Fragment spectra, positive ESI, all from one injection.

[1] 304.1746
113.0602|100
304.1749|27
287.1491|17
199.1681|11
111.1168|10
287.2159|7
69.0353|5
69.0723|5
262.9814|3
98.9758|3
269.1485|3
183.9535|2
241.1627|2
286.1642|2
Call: Precursor loses NH3 to 287.1491. Ranked ion formulas (unconfirmed): C14H26NO6+ 0.91. If C14H26NO6+: fragment formulas: 287.1491 C14H23O6+, 113.0602 C6H9O2+, 111.1168 C8H15+. Retention 14.6 min.

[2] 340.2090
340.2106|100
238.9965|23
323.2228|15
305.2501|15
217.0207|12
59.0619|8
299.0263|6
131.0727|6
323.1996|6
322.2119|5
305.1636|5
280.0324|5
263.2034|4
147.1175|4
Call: Low-mass fragments fit 147.1175 C11H15+. Retention 17.7 min.

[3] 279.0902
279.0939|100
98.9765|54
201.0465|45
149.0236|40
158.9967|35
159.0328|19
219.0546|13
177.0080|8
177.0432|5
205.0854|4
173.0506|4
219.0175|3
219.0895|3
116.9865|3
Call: Reads as metal adduct ion. Estimated probability 0.56. Retention 12.7 min.

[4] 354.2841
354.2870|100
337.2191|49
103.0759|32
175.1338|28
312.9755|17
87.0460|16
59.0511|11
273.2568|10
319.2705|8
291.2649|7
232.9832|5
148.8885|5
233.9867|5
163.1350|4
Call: Ion formula probably C17H40NO6+. This spectrum alone may not be enough to confirm it. Retention 17.4 min.

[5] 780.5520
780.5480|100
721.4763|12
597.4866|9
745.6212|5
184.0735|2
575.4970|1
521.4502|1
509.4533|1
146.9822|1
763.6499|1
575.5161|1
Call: A weak lead: PC 34:2, C42H80NO8P, [M+Na]+. This ion alone may not settle the call. Estimated probability 0.60. Retention 13.6 min.
Peaks: 146.9822 C2H5NaO4P+; 509.4533 C30H62NaO4+; 721.4763 C39H71NaO8P+; 780.5480 precursor

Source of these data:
Method: positive mode
Run type: pooled QC
Title: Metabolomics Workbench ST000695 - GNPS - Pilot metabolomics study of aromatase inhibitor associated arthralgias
